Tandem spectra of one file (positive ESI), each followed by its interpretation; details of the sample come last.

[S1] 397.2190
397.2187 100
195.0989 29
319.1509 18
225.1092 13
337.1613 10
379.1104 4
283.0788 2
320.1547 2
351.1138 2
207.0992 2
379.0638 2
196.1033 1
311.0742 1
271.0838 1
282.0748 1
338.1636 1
Ion formula probably C19H34NaO7+. Estimated probability 0.83. RT 3.8 min.
Annotated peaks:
  195.0989 = C9H16NaO3+
  207.0992 = C10H16NaO3+
  225.1092 = C10H18NaO4+
  283.0788 = C11H16NaO7+
  337.1613 = C16H26NaO6+ (loss of C3H8O)
  397.2187 = C19H34NaO7+ precursor

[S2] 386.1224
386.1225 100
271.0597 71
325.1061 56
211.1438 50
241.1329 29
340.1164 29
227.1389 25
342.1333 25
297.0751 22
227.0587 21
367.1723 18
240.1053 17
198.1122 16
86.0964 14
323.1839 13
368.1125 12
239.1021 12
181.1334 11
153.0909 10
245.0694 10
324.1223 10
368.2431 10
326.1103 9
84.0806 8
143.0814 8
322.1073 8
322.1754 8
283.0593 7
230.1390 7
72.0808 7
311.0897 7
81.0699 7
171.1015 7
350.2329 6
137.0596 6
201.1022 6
Ion formula probably C20H20NO7+. Estimated probability 0.59. RT 3.8 min.
Annotated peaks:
  72.0808 = C4H10N+
  81.0699 = C6H9+
  84.0806 = C5H10N+
  86.0964 = C5H12N+
  137.0596 = C8H9O2+
  153.0909 = C9H13O2+
  271.0597 = C15H11O5+
  283.0593 = C16H11O5+
  297.0751 = C17H13O5+ (loss of C3H7NO2)
  322.1073 = C19H16NO4+ (loss of CH2O2 + H2O)
  324.1223 = C19H18NO4+ (loss of CH2O3)
  325.1061 = C19H17O5+ (loss of CH3NO2)
  340.1164 = C19H18NO5+ (loss of CH2O2)
  342.1333 = C19H20NO5+ (loss of CO2)
  368.1125 = C20H18NO6+ (loss of H2O)
  386.1225 = C20H20NO7+ precursor

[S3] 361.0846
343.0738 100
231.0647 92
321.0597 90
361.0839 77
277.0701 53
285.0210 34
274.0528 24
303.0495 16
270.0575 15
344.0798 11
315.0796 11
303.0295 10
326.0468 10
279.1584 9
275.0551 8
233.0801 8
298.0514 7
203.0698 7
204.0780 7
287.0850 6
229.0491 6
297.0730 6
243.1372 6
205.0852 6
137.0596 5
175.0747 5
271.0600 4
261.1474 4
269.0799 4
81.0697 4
Ion formula probably C17H17N2O5S+. Estimated probability 0.59. RT 3.8 min.
Annotated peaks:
  81.0697 = C6H9+
  137.0596 = C8H9O2+
  175.0747 = C11H11O2+
  203.0698 = C12H11O3+
  205.0852 = C12H13O3+
  229.0491 = C13H9O4+
  231.0647 = C13H11O4+
  233.0801 = C13H13O4+
  269.0799 = C16H13O4+ (loss of CH4N2OS)
  270.0575 = C15H12NO2S+ (loss of C2H5NO3)
  274.0528 = C14H12NO3S+ (loss of C3H5NO2)
  285.0210 = C15H9O4S+ (loss of C2H8N2O)
  287.0850 = C15H15N2O2S+ (loss of C2H2O3)
  315.0796 = C16H15N2O3S+ (loss of CH2O2)
  326.0468 = C17H12NO4S+ (loss of H2O + NH3)
  343.0738 = C17H15N2O4S+ (loss of H2O)
  361.0839 = C17H17N2O5S+ precursor

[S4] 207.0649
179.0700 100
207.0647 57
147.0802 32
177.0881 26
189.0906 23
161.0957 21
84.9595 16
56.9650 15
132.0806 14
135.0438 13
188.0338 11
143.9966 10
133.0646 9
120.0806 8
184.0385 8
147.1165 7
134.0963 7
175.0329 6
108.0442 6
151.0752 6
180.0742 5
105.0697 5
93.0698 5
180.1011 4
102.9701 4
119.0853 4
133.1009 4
Ion formula probably C11H11O4+. This scan alone may not settle the call. Estimated probability 0.90. RT 3.8 min.
Annotated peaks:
  93.0698 = C7H9+
  105.0697 = C8H9+
  119.0853 = C9H11+ (loss of C2O4)
  133.0646 = C9H9O+ (loss of C2H2O3)
  135.0438 = C8H7O2+ (loss of C3H4O2)
  151.0752 = C9H11O2+ (loss of C2O2)
  179.0700 = C10H11O3+ (loss of CO)
  207.0647 = C11H11O4+ precursor

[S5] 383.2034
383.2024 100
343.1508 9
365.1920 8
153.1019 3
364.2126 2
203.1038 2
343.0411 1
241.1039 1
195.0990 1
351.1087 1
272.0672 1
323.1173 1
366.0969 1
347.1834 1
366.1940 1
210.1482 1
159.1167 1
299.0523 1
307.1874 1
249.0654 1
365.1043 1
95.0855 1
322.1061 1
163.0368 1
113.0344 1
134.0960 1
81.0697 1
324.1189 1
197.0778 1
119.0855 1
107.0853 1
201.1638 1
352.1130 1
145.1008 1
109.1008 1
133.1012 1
Ion formula probably C18H32NaO7+. Another ion of the same compound would help confirm this. RT 3.9 min.

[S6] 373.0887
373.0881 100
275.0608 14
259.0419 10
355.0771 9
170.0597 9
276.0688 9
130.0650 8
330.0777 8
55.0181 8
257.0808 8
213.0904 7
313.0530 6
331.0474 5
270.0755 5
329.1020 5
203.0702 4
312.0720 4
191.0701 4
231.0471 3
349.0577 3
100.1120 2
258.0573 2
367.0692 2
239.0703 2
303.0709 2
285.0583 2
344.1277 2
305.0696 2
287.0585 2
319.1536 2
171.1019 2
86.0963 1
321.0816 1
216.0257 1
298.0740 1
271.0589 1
Low-mass fragments fit 130.0650 C9H8N+, 100.1120 C6H14N+, 86.0963 C5H12N+, 55.0181 C3H3O+. Commonly read as 130.0650 (indole methylene), though other structures fit. RT 3.9 min.

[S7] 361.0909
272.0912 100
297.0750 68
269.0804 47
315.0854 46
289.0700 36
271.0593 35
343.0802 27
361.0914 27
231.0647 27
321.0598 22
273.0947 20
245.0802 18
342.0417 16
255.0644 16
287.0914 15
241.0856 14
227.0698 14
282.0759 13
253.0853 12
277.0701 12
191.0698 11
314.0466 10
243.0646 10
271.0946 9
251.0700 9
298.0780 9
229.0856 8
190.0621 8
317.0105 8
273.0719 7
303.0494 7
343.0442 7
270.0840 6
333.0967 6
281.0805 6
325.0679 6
Ion C18H17O8+, likely [M+H]+ of C18H16O8; structure open. Estimated probability 0.94. RT 4.0 min.
Annotated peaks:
  191.0698 = C11H11O3+
  227.0698 = C14H11O3+
  229.0856 = C14H13O3+
  231.0647 = C13H11O4+
  241.0856 = C15H13O3+
  243.0646 = C14H11O4+
  245.0802 = C14H13O4+
  251.0700 = C16H11O3+
  253.0853 = C16H13O3+
  255.0644 = C15H11O4+
  269.0804 = C16H13O4+ (loss of C2H4O4)
  271.0593 = C15H11O5+ (loss of C3H6O3)
  277.0701 = C14H13O6+ (loss of C4H4O2)
  281.0805 = C17H13O4+ (loss of CH4O4)
  287.0914 = C16H15O5+ (loss of C2H2O3)
  289.0700 = C15H13O6+ (loss of C3H4O2)
  297.0750 = C17H13O5+ (loss of CH2O2 + H2O)
  303.0494 = C15H11O7+ (loss of C3H6O)
  315.0854 = C17H15O6+ (loss of CH2O2)
  321.0598 = C15H13O8+ (loss of C3H4)
  333.0967 = C17H17O7+ (loss of CO)
  343.0802 = C18H15O7+ (loss of H2O)
  361.0914 = C18H17O8+ precursor

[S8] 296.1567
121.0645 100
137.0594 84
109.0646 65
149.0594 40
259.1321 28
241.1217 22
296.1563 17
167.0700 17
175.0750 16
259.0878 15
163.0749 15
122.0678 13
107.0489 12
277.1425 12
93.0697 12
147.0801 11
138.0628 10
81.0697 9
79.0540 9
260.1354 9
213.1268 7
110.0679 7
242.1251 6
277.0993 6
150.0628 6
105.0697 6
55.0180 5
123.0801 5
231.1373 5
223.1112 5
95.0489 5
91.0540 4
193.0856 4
Low-mass fragments fit 109.0646 C7H9O+, 93.0697 C7H9+, 81.0697 C6H9+, 79.0540 C6H7+, 55.0180 C3H3O+. RT 4.0 min.

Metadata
Sample origin: Alternaria
MS platform: Q Exactive
Preparation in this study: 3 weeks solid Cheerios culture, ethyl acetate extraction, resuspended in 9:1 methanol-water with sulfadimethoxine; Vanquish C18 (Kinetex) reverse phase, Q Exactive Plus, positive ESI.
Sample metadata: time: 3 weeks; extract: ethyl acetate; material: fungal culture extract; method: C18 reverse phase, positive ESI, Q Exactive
Data set: Chemical and Genetic Fungal Diversity
Tags: LCMS, ALTERNARIA
